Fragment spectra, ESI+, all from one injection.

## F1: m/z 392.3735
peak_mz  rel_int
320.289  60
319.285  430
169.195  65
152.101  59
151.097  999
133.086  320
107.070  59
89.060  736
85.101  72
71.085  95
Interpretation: [M+NH4]+ of C22H46O4; a weak lead is 1-[2-[2-(2-hexoxyethoxy)ethoxy]ethoxy]decane, CCCCCCCCCCOCCOCCOCCOCCCCCC or something close to it. Likely class: Organooxygen compounds. It comes off at 1222 s.
Peak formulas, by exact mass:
- 71.085 = C5H11+
- 85.101 = C6H13+
- 107.070 = C4H11O3+
- 151.097 = C6H15O4+
- 169.195 = C12H25+
- 319.285 = C18H39O4+ (C4H11N lost)

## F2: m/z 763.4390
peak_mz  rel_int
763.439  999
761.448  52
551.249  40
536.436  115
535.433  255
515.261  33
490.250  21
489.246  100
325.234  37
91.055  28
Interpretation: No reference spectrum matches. Formula: undetermined. By mass alone: 91.055 C7H7+. It comes off at 1178 s.

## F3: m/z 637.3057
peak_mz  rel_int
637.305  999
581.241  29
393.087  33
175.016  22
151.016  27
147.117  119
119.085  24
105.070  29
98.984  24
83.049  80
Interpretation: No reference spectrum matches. Candidate ion formulas, none certain: C33H51O8P2+, score 0.11. Losses from the precursor: C4H8 to 581.241. By mass alone: 147.117 C11H15+, 119.085 C9H11+, 105.070 C8H9+, 83.049 C5H7O+. It comes off at 1196 s.

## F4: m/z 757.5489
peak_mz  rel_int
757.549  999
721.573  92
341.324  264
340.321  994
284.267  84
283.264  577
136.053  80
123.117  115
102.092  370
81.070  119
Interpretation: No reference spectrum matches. Formula: undetermined. By mass alone: 123.117 C9H15+, 102.092 C5H12NO+, 81.070 C6H9+. It comes off at 1274 s.

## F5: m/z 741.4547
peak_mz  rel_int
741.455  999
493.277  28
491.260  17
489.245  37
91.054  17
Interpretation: Best ion formula, uncertain: C41H66NaO10+. It comes off at 1225 s.
Peak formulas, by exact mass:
- 91.054 = C7H7+
- 489.245 = C25H38NaO8+
- 491.260 = C25H40NaO8+
- 493.277 = C25H42NaO8+
- 741.455 = precursor

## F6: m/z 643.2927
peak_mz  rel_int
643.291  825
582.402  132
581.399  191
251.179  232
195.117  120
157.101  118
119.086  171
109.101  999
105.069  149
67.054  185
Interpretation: Ion C33H50NaO7P2+, likely [M+Na]+ of C33H50O7P2; structure open. Another ion of the same compound would help confirm this. It comes off at 1177 s.
Peak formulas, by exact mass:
- 67.054 = C5H7+
- 105.069 = C8H9+
- 109.101 = C8H13+
- 119.086 = C9H11+
- 157.101 = C12H13+
- 195.117 = C15H15+
- 251.179 = C19H23+
- 643.291 = precursor

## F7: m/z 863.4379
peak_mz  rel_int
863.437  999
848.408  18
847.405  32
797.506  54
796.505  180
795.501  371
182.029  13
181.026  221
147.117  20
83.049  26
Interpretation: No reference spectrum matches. Formula: undetermined. By mass alone: 147.117 C11H15+, 83.049 C5H7O+. It comes off at 1289 s.

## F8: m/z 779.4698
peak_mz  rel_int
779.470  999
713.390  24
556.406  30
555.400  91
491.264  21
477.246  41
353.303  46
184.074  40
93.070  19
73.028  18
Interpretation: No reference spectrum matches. Formula: undetermined. By mass alone: 93.070 C7H9+, 73.028 C3H5O2+. It comes off at 1234 s.

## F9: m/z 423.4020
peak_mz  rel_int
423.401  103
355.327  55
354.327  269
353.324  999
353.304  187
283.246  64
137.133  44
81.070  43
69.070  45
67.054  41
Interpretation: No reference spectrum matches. Candidate ion formulas, none certain: C28H55S+, score 0.44. It comes off at 1235 s.

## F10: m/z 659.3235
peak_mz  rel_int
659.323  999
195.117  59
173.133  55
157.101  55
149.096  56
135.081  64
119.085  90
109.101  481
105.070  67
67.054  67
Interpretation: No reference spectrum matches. Candidate ion formulas, none certain: C27H51N2O16+, score 0.24; C39H47O9+, score 0.14. By mass alone: 173.133 C13H17+, 157.101 C12H13+, 149.096 C10H13O+, 135.081 C9H11O+, 119.085 C9H11+, 109.101 C8H13+, 105.070 C8H9+, 67.054 C5H7+. It comes off at 1181 s.

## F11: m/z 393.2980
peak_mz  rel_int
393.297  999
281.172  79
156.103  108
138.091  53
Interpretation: Composition C22H42NaO4+; not identified further. A better scan would help confirm this. It comes off at 1249 s.

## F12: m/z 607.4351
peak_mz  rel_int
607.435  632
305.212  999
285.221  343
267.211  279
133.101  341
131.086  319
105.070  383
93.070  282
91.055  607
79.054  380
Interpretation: Best ion formula, uncertain: C39H59O5+. It comes off at 1229 s.
Peak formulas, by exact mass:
- 79.054 = C6H7+
- 91.055 = C7H7+
- 93.070 = C7H9+
- 105.070 = C8H9+
- 131.086 = C10H11+
- 133.101 = C10H13+
- 267.211 = C20H27+
- 285.221 = C20H29O+
- 305.212 = C19H29O3+
- 607.435 = precursor

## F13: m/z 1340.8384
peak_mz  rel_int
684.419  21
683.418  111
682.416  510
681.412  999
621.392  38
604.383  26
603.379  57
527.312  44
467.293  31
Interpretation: Best ion formula, uncertain: C84H116NaO12+. What was isolated is the M+1 isotope of that ion. It comes off at 1184 s.

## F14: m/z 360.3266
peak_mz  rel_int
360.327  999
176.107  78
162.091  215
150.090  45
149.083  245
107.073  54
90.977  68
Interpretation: Best ion formula, uncertain: C24H42NO+. It comes off at 1303 s.
Peak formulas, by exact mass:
- 107.073 = C7H9N+•
- 149.083 = C9H11NO+•
- 162.091 = C10H12NO+ (C14H30 lost)
- 176.107 = C11H14NO+ (C13H28 lost)
- 360.327 = precursor

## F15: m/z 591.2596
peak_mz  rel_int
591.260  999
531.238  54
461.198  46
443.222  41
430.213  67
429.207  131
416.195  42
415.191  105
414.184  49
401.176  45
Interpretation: Best ion formula, uncertain: C35H35N4O5+. Likely class: Tetrapyrroles and derivatives. It comes off at 1205 s.
Peak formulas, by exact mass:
- 429.207 = C29H25N4+ (C6H10O5 lost)
- 430.213 = C26H28N3O3+ (C9H7NO2 lost)
- 461.198 = C29H25N4O2+ (C6H10O3 lost)
- 531.238 = C33H31N4O3+ (C2H4O2 lost)
- 591.260 = precursor
Possible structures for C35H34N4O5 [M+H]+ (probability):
- C=CC1=C(C)c2cc3[nH]c(cc4nc(cc5[nH]c(cc1n2)c(C)c5C(=O)CC(=O)OC)C(CCC(=O)O)=C4C)c(C)c3C=C (0.22)
- C=Cc1c(C)c2cc3nc(c4c5nc(cc6[nH]c(cc1[nH]2)c(C)c6CC)C(C)=C5C(=O)OC(=O)C4)C1(CC1CC(=O)O)C3C (0.03)
- something else (0.75)

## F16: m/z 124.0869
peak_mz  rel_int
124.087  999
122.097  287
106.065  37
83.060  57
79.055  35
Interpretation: Best ion formula, uncertain: C6H10N3+. It comes off at 1190 s.

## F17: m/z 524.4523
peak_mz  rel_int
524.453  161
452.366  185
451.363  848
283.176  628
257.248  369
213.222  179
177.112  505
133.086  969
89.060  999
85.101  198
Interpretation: Ion C28H62NO7+, likely [M+NH4]+ of C28H58O7; structure open. Likely class: Organooxygen compounds. It comes off at 1194 s.
Peak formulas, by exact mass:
- 85.101 = C6H13+
- 213.222 = C14H29O+
- 257.248 = C16H33O2+
- 283.176 = C12H27O7+
- 451.363 = C24H51O7+ (C4H11N lost)
- 524.453 = precursor
Possible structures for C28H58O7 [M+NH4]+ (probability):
- CCCCCCCCCCCCOCCOCCOCCOCCOCCOCCOC(C)(C)C (in silico) (0.12)
- something else (0.88)

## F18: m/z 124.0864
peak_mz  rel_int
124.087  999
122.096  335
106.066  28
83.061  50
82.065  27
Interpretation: Composition C6H10N3+; not identified further. A better scan would help confirm this. It comes off at 1242 s.

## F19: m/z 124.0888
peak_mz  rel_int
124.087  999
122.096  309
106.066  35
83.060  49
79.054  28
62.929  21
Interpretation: Ion C6H10N3+, likely [M+H]+ of C6H9N3; structure open. It comes off at 1295 s.

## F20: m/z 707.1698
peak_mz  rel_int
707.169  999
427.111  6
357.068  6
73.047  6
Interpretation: Reads as siloxane background ion. A better scan would help confirm this. It comes off at 1280 s.

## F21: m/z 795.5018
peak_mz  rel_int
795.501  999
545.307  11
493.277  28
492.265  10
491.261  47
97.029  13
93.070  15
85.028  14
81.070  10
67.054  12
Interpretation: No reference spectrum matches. Formula: undetermined. By mass alone: 97.029 C5H5O2+, 93.070 C7H9+, 85.028 C4H5O2+, 81.070 C6H9+, 67.054 C5H7+. It comes off at 1290 s.

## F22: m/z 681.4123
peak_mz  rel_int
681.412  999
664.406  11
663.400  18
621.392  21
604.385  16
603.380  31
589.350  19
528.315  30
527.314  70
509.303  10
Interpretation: Likely Fucoxanthin, CC(=O)OC1CC(C)(C)C(=C=CC(C)=CC=CC(C)=CC=CC=C(C)C=CC=C(C)C(=O)CC23OC2(C)CC(O)CC3(C)C)C(C)(O)C1 (C42H58O6, [M+Na]+). Likely class: Prenol lipids. It comes off at 1187 s.
Peak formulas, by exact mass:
- 509.303 = C33H42NaO3+ (C9H16O3 lost)
- 589.350 = C35H50NaO6+ (C7H8 lost)
- 603.380 = C40H52NaO3+ (C2H6O3 lost)
- 621.392 = C40H54NaO4+ (C2H4O2 lost)
- 663.400 = C42H56NaO5+ (H2O lost)
- 681.412 = precursor
Possible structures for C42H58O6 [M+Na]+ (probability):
- Fucoxanthin, CC(=O)OC1CC(C)(C)C(=C=CC(C)=CC=CC(C)=CC=CC=C(C)C=CC=C(C)C(=O)CC23OC2(C)CC(O)CC3(C)C)C(C)(O)C1 (0.81)
- CC(=O)OC1CC(C)(C)C2(C=CC(C)=CC=CC(C)=CC=CC=C(C)C=CC=C(C)C(=O)CC34OC3(C)CC(O)CC4(C)C)OC2(C)C1 (0.03)
- something else (0.16)

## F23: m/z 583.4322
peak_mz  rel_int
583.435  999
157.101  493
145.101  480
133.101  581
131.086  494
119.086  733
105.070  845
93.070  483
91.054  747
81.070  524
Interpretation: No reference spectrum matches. Formula: undetermined. By mass alone: 157.101 C12H13+, 145.101 C11H13+, 133.101 C10H13+, 131.086 C10H11+, 119.086 C9H11+, 105.070 C8H9+, 93.070 C7H9+, 91.054 C7H7+, 81.070 C6H9+. Often a marker: 91.054 (benzyl or tropylium); isomers are possible. It comes off at 1242 s.

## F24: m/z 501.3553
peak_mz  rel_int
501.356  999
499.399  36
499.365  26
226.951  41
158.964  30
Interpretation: Composition C26H54KO6+; not identified further. Another ion of the same compound would help confirm this. It comes off at 1202 s.

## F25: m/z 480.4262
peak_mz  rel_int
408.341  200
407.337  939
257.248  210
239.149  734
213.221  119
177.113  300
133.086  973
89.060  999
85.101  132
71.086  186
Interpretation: [M+NH4]+ of C26H54O6; a weak lead is CCCCCCCCCCCCOCCOCCOCCOCCOCCOCCCC or something close to it. Likely class: Organooxygen compounds. It comes off at 1203 s.
Peak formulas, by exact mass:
- 71.086 = C5H11+
- 85.101 = C6H13+
- 213.221 = C14H29O+
- 239.149 = C10H23O6+
- 257.248 = C16H33O2+
- 407.337 = C22H47O6+ (C4H11N lost)

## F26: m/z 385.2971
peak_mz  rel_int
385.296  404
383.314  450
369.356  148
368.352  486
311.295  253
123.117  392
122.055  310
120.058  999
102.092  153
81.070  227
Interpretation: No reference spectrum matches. Formula: undetermined. By mass alone: 123.117 C9H15+, 102.092 C5H12NO+, 81.070 C6H9+. It comes off at 1182 s.

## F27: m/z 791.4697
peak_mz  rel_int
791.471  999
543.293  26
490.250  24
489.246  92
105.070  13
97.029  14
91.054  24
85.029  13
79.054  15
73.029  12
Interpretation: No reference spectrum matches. Formula: undetermined. By mass alone: 105.070 C8H9+, 97.029 C5H5O2+, 91.054 C7H7+, 85.029 C4H5O2+, 79.054 C6H7+, 73.029 C3H5O2+. Often a marker: 91.054 (benzyl or tropylium); isomers are possible. It comes off at 1229 s.

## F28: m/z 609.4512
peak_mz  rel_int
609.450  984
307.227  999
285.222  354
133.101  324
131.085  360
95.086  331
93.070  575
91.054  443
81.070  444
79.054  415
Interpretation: Best ion formula, uncertain: C39H61O5+. It comes off at 1258 s.
Peak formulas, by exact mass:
- 79.054 = C6H7+
- 81.070 = C6H9+
- 91.054 = C7H7+
- 93.070 = C7H9+
- 95.086 = C7H11+
- 131.085 = C10H11+
- 133.101 = C10H13+
- 285.222 = C20H29O+
- 307.227 = C19H31O3+
- 609.450 = precursor

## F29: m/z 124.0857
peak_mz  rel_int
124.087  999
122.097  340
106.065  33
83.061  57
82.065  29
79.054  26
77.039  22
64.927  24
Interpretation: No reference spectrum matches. Formula: undetermined. By mass alone: 83.061 C4H7N2+, 82.065 C5H8N+, 79.054 C6H7+, 77.039 C6H5+. It comes off at 1272 s.

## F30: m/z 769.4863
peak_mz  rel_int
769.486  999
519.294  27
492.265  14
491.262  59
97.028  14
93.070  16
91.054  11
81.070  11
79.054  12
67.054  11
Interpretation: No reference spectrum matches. Formula: undetermined. By mass alone: 93.070 C7H9+, 91.054 C7H7+, 81.070 C6H9+, 79.054 C6H7+, 67.054 C5H7+. Often a marker: 91.054 (benzyl or tropylium); isomers are possible. It comes off at 1273 s.

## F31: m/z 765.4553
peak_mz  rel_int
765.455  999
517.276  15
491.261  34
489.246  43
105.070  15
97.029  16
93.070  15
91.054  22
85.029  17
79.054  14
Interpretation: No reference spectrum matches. Formula: undetermined. By mass alone: 105.070 C8H9+, 97.029 C5H5O2+, 93.070 C7H9+, 91.054 C7H7+, 85.029 C4H5O2+, 79.054 C6H7+. Often a marker: 91.054 (benzyl or tropylium); isomers are possible. It comes off at 1211 s.

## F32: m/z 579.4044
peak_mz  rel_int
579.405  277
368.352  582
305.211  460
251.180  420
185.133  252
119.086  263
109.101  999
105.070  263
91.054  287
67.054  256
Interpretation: Best ion formula, uncertain: C37H55O5+. It comes off at 1177 s.
Peak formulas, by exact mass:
- 67.054 = C5H7+
- 91.054 = C7H7+
- 105.070 = C8H9+
- 109.101 = C8H13+
- 119.086 = C9H11+
- 185.133 = C14H17+
- 251.180 = C19H23+
- 305.211 = C19H29O3+
- 579.405 = precursor

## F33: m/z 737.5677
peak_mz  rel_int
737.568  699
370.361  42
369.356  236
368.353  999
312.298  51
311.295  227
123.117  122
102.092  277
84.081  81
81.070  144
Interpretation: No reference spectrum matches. Formula: undetermined. By mass alone: 123.117 C9H15+, 102.092 C5H12NO+, 84.081 C5H10N+, 81.070 C6H9+. It comes off at 1278 s.

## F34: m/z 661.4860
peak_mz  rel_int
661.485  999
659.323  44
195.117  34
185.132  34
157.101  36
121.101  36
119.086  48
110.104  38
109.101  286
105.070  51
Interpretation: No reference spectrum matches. Candidate ion formulas, none certain: C36H69O10+, score 0.16; C43H65O5+, score 0.09. By mass alone: 157.101 C12H13+, 121.101 C9H13+, 119.086 C9H11+, 109.101 C8H13+, 105.070 C8H9+. It comes off at 1176 s.

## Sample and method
Sample origin: Pseudo-nitzschia multistriata
Instrument: Bruker Daltonics maXis series
This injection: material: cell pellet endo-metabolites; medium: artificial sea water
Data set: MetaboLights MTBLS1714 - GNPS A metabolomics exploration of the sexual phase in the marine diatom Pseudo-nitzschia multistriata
